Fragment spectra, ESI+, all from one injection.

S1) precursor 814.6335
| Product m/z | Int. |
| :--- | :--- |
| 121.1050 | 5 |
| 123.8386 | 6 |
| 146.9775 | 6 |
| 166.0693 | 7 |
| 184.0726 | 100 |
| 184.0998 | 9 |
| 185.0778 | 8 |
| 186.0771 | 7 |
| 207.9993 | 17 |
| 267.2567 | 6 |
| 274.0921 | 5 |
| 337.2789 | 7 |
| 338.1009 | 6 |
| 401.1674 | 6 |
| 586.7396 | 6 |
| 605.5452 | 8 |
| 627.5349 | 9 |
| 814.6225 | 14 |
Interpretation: Likely the lipid PC 38:2 (C46H88NO8P, [M+H]+). Elutes at 7.5 min.
Peaks: 184.0726 C5H15NO4P+ | 207.9993 C5H7NO6P+ | 814.6225 C46H89NO8P+ precursor

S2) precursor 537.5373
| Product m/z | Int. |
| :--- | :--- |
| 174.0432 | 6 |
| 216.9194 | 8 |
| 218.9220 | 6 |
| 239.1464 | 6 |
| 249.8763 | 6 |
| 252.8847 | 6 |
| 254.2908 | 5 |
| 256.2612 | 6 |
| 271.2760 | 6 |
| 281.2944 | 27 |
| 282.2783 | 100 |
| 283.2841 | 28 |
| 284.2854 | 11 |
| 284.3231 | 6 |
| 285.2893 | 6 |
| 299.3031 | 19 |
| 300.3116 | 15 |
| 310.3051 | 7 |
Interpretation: Ion formula probably C34H69N2O2+. A better scan would help confirm this. Elutes at 10.4 min.
Peaks: 271.2760 C16H35N2O+ | 281.2944 C18H37N2+ | 282.2783 C18H36NO+
Structure candidates for C34H68N2O2 [M+H]+, most likely first: N-[2-(hexadecanoylamino)ethyl]hexadecanamide, CCCCCCCCCCCCCCCC(=O)NCCNC(=O)CCCCCCCCCCCCCCC 0.21 | 2-hexyl-N-[2-(2-hexyldecanoylamino)ethyl]decanamide, CCCCCCCCC(CCCCCC)C(=O)NCCNC(=O)C(CCCCCC)CCCCCCCC 0.03 | not listed 0.76

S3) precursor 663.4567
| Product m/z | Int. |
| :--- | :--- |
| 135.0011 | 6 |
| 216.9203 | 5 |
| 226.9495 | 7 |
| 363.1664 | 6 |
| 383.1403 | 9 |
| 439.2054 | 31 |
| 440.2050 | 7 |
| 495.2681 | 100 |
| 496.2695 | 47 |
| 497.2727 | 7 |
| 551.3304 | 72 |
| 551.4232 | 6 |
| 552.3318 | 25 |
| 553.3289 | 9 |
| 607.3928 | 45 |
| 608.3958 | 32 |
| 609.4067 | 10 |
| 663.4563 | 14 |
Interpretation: Likely Tris(2,4-di-tert-butylphenyl)phosphate, CC(C)(C)c1ccc(OP(=O)(Oc2ccc(C(C)(C)C)cc2C(C)(C)C)Oc2ccc(C(C)(C)C)cc2C(C)(C)C)c(C(C)(C)C)c1 (C42H63O4P, [M+H]+). Likely class: Organic phosphoric acids and derivatives. Elutes at 12.6 min.
Peaks: 383.1403 C22H24O4P+ | 439.2054 C26H32O4P+ | 495.2681 C30H40O4P+ | 551.3304 C34H48O4P+ | 607.3928 C38H56O4P+ (C4H8 lost) | 608.3958 C38H57O4P+• | 609.4067 C38H58O4P+ (C4H6 lost) | 663.4563 C42H64O4P+ precursor
Structure candidates for C42H63O4P [M+H]+, most likely first: Tris(2,4-di-tert-butylphenyl)phosphate, CC(C)(C)c1ccc(OP(=O)(Oc2ccc(C(C)(C)C)cc2C(C)(C)C)Oc2ccc(C(C)(C)C)cc2C(C)(C)C)c(C(C)(C)C)c1 0.81 | not listed 0.19

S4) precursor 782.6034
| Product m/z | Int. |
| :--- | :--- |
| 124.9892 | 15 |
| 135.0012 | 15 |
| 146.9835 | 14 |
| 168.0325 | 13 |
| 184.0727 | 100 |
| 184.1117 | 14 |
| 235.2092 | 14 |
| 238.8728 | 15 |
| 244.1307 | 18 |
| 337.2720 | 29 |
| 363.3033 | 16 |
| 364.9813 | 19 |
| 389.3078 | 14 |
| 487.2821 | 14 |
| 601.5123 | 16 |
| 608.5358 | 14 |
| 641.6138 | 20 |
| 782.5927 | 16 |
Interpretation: Ion formula probably C45H85NO7P+. The call may need more than this one scan. Elutes at 9.2 min.
Peaks: 146.9835 C4H4O4P+ | 184.0727 C5H15NO4P+ | 184.1117 C13H14N+ | 244.1307 C8H23NO5P+ | 337.2720 C21H37O3+ | 487.2821 C25H44O7P+ | 608.5358 C34H75NO5P+

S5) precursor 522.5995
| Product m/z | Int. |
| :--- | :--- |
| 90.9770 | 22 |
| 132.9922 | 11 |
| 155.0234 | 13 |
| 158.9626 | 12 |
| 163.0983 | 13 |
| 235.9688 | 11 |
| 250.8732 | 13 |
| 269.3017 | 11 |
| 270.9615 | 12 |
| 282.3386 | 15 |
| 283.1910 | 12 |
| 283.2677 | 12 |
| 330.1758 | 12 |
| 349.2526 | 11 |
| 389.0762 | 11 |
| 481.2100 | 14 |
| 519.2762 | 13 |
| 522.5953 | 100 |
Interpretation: Ion formula probably C36H76N+. A better scan would help confirm this. Some main peaks are unassigned, so the spectrum may be mixed. Elutes at 10.4 min.

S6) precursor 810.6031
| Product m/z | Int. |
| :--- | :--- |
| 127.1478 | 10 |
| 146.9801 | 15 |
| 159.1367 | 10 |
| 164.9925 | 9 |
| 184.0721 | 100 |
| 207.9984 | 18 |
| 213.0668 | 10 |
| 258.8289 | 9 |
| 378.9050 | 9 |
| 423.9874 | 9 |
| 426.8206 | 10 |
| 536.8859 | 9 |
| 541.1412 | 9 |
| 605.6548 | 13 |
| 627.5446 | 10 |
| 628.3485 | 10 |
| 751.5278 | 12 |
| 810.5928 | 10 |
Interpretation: Likely the lipid PC 38:4 (C46H84NO8P, [M+H]+). Elutes at 7.5 min.
Peaks: 127.1478 C9H19+ | 184.0721 C5H15NO4P+ | 213.0668 C10H14O3P+ | 627.5446 C38H76O4P+ | 751.5278 C43H76O8P+ (C3H9N lost) | 810.5928 C46H85NO8P+ precursor

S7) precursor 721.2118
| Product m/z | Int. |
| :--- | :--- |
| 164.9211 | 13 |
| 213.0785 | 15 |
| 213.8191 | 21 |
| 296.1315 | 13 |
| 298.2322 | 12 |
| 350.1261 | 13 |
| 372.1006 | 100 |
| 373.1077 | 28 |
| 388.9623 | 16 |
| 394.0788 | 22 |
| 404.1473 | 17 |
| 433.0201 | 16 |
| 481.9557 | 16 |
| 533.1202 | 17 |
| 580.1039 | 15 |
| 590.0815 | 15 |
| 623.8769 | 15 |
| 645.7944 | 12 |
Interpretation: Ion formula probably C32H38N6NaO8S2+. A better scan would help confirm this. Elutes at 3.5 min.
Peaks: 580.1039 C27H27NNaO8S2+ | 590.0815 C27H23N2NaO8S2+•

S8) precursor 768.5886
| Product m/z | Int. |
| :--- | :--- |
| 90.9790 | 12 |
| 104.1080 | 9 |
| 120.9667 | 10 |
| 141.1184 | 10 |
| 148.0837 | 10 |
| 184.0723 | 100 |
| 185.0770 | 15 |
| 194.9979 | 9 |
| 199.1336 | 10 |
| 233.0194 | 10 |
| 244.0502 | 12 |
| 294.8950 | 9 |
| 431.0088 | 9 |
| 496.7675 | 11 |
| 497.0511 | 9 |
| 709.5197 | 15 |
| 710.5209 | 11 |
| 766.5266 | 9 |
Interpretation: Likely the lipid PC O-36:4 (C44H82NO7P, [M+H]+). Elutes at 10.1 min.
Peaks: 104.1080 C5H14NO+ | 184.0723 C5H15NO4P+ | 199.1336 C11H19O3+ | 233.0194 C8H10O6P+ | 709.5197 C41H74O7P+ (C3H9N lost) | 710.5209 C41H75O7P+•

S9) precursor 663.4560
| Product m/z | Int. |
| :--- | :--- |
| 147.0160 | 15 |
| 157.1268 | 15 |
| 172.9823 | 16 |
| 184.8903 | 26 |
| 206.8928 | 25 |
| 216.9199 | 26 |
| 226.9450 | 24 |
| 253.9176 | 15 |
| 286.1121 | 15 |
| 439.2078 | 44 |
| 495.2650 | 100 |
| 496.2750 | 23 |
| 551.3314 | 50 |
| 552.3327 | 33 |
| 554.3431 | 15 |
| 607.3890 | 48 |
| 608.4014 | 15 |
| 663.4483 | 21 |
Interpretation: Ion formula probably C42H64O4P+. Some main peaks are unassigned, so the spectrum may be mixed. Elutes at 12.5 min.

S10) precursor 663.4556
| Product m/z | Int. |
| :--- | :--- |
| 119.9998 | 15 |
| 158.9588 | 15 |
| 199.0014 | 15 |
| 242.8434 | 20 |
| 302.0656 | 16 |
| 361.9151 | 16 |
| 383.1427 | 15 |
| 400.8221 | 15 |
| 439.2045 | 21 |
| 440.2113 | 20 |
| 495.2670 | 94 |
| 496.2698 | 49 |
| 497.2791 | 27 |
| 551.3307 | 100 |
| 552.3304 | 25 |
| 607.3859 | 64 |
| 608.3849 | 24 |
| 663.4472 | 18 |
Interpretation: Ion C42H64O4P+, likely [M+H]+ of C42H63O4P; structure open. Elutes at 12.5 min.

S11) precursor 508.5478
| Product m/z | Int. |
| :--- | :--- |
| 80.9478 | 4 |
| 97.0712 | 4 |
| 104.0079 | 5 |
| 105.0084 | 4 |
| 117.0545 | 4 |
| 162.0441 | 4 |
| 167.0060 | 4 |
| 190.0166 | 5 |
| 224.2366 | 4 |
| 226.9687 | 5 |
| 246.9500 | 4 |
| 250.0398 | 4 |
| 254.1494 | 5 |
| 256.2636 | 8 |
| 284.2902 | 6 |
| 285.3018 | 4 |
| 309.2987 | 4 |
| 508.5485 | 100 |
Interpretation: Ion formula probably C34H70NO+. A better scan would help confirm this. Elutes at 12.0 min.

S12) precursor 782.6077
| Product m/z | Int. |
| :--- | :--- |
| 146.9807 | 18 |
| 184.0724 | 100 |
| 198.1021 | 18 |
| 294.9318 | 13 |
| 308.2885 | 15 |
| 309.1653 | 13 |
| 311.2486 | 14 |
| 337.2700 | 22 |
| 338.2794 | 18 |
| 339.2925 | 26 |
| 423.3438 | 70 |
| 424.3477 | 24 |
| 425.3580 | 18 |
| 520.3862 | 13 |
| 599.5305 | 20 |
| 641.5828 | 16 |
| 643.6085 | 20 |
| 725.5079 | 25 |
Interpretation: Ion formula probably C45H85NO7P+. Elutes at 9.0 min.
Peaks: 184.0724 C5H15NO4P+ | 309.1653 C24H21+ | 338.2794 C17H41NO3P+ | 339.2925 C24H37N+• | 423.3438 C26H47O4+ | 641.5828 C43H77O3+

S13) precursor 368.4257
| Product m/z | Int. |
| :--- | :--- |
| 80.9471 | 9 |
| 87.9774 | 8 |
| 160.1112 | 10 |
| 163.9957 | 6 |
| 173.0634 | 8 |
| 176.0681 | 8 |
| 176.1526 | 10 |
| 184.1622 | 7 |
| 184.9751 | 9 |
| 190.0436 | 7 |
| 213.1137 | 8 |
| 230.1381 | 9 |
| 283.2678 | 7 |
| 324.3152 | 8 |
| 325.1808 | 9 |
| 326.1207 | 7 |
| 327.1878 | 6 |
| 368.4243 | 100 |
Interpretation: Ion formula probably C25H54N+. A better scan would help confirm this. Elutes at 11.1 min.

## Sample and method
Sample origin: Homo sapiens
MS platform: maXis
Material: mouth rinse
Method: C18 reversed-phase, positive ESI, maXis qTOF
Data set: Cross Sectional CF Sputum Samples
Accession: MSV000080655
